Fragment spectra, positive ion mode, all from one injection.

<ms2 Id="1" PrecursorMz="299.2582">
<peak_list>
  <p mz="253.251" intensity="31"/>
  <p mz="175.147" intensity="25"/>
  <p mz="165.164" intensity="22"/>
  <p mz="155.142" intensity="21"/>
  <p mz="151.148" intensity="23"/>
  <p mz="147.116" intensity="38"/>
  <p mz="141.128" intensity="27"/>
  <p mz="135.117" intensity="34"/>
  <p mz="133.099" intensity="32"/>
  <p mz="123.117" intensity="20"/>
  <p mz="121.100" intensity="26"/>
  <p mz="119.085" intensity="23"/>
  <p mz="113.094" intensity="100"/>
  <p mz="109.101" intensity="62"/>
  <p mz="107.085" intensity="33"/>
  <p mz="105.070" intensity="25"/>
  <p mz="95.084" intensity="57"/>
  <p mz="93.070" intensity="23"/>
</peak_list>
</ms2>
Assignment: Composition C18H35O3+; not identified further. Class: Fatty Acyls. Confidence 1.00. RT = 628 s

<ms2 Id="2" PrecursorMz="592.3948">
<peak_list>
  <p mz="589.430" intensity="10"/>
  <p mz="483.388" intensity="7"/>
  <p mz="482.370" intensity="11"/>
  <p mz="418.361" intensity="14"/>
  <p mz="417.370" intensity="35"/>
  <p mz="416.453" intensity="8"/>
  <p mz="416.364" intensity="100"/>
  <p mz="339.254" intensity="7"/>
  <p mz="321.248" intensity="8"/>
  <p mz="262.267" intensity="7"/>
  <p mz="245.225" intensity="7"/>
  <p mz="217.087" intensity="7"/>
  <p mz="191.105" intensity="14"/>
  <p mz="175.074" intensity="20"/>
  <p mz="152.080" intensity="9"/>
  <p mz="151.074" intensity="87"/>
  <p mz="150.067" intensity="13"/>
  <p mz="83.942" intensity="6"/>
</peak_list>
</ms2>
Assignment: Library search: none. No formula scored well. Neutral losses: C6H8O6 to 416.364. RT = 787 s

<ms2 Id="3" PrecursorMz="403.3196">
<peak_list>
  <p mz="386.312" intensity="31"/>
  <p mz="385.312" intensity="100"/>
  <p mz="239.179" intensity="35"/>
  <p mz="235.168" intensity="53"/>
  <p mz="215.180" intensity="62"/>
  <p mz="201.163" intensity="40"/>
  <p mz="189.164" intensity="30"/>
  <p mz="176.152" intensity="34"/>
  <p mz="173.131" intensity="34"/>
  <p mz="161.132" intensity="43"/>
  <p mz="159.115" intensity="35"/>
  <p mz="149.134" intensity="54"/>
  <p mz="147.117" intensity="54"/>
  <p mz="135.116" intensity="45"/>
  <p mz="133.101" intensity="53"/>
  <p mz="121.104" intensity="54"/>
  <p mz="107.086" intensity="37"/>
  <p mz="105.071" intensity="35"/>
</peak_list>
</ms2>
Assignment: Tentatively CCOC(=O)CCC(C)C1CCC2C3CCC4CC(O)CCC4(C)C3CC(O)C12C or a related isomer (C26H44O4, [M+H-H2O]+). RT = 620 s

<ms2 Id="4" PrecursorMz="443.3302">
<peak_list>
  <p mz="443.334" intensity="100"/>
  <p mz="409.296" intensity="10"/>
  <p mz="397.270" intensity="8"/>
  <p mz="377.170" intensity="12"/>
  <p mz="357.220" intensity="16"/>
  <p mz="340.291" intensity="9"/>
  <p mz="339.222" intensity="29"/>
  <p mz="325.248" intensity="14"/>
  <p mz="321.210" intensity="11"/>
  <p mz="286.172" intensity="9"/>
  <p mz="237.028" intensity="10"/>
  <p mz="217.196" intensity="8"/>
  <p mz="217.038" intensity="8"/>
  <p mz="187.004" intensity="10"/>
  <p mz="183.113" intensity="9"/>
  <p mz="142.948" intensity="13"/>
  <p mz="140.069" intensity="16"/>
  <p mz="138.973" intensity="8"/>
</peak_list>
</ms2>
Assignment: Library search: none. Formula candidates: C24H47N2O3S+ 0.13. RT = 622 s

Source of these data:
The study covers: Homo sapiens, Rattus norvegicus
Instrument: maXis
Preparation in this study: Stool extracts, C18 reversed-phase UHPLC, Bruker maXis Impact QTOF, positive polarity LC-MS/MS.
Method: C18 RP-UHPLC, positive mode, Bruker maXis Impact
Material: stool
Study: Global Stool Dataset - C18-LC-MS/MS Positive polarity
